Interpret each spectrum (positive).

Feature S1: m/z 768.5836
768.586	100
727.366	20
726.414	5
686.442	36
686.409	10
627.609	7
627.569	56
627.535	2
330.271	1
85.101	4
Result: Neutral losses: C2H8NO4P to 627.569. Small ions: 85.101 C6H13+. Retention time: 7.7 min.

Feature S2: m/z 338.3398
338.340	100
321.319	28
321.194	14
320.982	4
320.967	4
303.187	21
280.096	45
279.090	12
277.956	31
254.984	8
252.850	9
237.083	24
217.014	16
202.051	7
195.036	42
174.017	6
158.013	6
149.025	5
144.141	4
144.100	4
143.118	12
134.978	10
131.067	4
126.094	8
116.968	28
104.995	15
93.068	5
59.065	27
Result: Not annotated. Retention time: 11.7 min.

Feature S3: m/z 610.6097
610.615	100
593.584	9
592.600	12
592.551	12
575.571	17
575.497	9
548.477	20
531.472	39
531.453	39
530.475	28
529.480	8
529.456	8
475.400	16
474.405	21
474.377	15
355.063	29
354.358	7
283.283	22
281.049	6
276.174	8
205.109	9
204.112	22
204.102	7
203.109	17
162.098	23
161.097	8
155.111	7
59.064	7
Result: Neutral losses: NH3 to 593.584, H2O to 592.600. Retention time: 8.5 min.

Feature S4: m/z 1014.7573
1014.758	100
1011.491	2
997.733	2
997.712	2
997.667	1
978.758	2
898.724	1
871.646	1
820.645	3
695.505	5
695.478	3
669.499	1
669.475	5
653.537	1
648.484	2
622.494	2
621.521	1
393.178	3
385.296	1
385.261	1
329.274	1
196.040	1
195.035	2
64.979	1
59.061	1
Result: Neutral losses: NH3 to 997.733. Small ions: 59.061 C2H7N2+. Retention time: 9.7 min.

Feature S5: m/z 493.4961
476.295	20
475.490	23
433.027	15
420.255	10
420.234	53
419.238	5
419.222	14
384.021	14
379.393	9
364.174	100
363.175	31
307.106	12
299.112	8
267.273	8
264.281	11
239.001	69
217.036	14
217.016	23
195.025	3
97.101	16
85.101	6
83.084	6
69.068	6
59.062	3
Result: Small ions: 97.101 C7H13+, 85.101 C6H13+. Retention time: 8.2 min.

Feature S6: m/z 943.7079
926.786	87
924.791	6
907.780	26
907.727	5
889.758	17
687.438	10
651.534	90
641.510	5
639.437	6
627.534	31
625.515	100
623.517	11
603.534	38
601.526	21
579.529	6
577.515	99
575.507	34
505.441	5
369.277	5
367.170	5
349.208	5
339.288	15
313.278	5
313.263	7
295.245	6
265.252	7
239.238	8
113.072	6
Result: Best ion formula, uncertain: C59H100KO6+. Retention time: 10.4 min.
Peak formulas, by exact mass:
  m/z 239.238 C16H31O+
  m/z 265.252 C18H33O+
  m/z 339.288 C21H39O3+
  m/z 575.507 C37H67O4+
  m/z 577.515 C39H70K+
  m/z 579.529 C39H72K+
  m/z 603.534 C39H71O4+
  m/z 623.517 C40H72KO2+
  m/z 627.534 C41H71O4+
  m/z 639.437 C38H64KO5+
  m/z 687.438 C42H64KO5+

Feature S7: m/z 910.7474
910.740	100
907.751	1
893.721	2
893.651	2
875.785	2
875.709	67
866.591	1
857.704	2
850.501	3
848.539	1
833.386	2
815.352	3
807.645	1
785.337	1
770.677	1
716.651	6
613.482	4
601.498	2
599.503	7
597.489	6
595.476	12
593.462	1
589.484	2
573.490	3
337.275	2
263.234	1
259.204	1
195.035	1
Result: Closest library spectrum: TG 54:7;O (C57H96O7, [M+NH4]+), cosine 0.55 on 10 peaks; too weak to name it. Neutral losses: H2O + NH3 to 875.709. Retention time: 8.7 min.

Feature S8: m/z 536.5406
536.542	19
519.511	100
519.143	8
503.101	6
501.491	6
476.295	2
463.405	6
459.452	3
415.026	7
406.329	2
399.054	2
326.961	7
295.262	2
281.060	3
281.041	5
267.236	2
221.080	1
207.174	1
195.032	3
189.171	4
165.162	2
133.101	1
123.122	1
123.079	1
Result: Candidate ion formulas, none certain: C35H70NO2+ (41% of fragment height). Retention time: 8.0 min.

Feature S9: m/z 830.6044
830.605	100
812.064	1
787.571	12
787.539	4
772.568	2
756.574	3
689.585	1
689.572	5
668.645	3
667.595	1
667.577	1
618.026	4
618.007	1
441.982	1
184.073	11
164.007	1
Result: Best ion formula, uncertain: C47H86NNaO7P+. Another ion of the same compound would help confirm this. Retention time: 8.0 min.

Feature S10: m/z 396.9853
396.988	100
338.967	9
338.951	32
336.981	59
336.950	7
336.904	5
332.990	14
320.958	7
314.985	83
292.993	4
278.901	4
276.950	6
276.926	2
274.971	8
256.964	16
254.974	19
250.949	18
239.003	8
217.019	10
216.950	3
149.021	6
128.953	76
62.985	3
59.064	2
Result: Reads as inorganic or metal-containing ion. (p = 0.80). Retention time: 12.7 min.

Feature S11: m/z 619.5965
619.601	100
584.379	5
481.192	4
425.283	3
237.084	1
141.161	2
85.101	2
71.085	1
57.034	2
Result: Small ions: 85.101 C6H13+, 71.085 C5H11+, 57.034 C3H5O+. Retention time: 11.3 min.

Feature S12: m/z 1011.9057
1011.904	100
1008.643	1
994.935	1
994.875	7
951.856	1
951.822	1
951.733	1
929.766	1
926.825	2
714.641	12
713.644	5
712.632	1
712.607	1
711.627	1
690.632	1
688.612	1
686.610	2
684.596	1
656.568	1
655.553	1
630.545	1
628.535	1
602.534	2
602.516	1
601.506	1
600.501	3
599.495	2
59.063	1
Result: Best ion formula, uncertain: C65H120NO6+. The selected precursor is its M+1 isotope peak. (p = 0.71). Retention time: 11.2 min.

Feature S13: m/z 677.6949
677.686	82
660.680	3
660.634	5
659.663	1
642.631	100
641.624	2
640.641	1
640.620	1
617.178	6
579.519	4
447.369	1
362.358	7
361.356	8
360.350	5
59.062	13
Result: Reads as inorganic or metal-containing ion. (p = 0.80). Retention time: 9.4 min.

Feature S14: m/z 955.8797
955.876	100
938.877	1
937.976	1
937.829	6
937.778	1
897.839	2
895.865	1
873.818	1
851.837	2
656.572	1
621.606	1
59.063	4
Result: Best ion formula, uncertain: C61H115N2O5+. Another ion of the same compound would help confirm this. Retention time: 11.2 min.

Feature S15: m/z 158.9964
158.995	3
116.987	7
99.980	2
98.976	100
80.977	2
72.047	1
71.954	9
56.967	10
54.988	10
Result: Reads as inorganic or metal-containing ion. (p = 0.80). Retention time: 18.0 min.

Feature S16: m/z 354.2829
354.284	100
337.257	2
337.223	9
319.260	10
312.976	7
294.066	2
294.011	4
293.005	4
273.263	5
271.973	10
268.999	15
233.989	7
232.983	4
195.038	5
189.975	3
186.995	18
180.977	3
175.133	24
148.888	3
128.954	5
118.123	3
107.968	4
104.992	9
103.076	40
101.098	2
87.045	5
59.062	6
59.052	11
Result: Small ions: 118.123 C6H16NO+, 103.076 C5H11O2+. Retention time: 14.6 min.

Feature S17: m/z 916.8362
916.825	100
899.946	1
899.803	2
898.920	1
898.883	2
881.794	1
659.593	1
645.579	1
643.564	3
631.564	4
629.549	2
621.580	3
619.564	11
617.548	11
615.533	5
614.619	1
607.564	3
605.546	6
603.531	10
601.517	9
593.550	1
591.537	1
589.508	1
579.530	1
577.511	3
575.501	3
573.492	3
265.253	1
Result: Best ion formula, uncertain: C58H110NO6+. Retention time: 10.9 min.
Peak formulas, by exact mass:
  m/z 265.253 C18H33O+
  m/z 575.501 C37H67O4+
  m/z 591.537 C38H71O4+
  m/z 593.550 C38H73O4+
  m/z 601.517 C39H69O4+
  m/z 603.531 C39H71O4+
  m/z 607.564 C39H75O4+
  m/z 615.533 C40H71O4+
  m/z 617.548 C40H73O4+
  m/z 619.564 C40H75O4+
  m/z 621.580 C40H77O4+
  m/z 629.549 C41H73O4+
  m/z 631.564 C41H75O4+
  m/z 643.564 C42H75O4+
  m/z 645.579 C42H77O4+
  m/z 659.593 C43H79O4+
  m/z 881.794 C58H105O5+ loss of H2O + NH3
  m/z 899.803 C58H107O6+ loss of NH3
  m/z 916.825 C58H110NO6+ (precursor)

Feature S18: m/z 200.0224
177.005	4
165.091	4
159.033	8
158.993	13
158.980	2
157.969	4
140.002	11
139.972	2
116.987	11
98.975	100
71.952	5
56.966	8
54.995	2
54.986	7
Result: Likely calcium adduct ion: CaC6H10NO4+. (p = 0.80). Retention time: 9.6 min.

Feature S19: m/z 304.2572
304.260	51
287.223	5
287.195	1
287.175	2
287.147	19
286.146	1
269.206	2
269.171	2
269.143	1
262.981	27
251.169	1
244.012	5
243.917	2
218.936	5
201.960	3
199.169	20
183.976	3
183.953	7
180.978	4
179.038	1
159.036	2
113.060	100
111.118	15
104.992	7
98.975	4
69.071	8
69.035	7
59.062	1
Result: Unassigned. Retention time: 13.7 min.

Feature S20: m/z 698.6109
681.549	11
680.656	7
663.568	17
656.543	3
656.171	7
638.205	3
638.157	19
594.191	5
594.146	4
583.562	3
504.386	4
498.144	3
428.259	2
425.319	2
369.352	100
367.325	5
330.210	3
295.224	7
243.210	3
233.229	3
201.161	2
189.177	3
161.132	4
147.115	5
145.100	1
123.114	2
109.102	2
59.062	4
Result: Best ion formula, uncertain: C45H80NO4+. A better scan would help confirm this. (p = 0.72). Retention time: 8.7 min.
Peak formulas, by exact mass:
  m/z 369.352 C27H45+
  m/z 663.568 C45H75O3+ loss of H2O + NH3

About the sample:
Source: Mus musculus
Sample metadata: material: Plasma; health: diabetic; genotype: db/db diabetic; method: positive ion mode
Title: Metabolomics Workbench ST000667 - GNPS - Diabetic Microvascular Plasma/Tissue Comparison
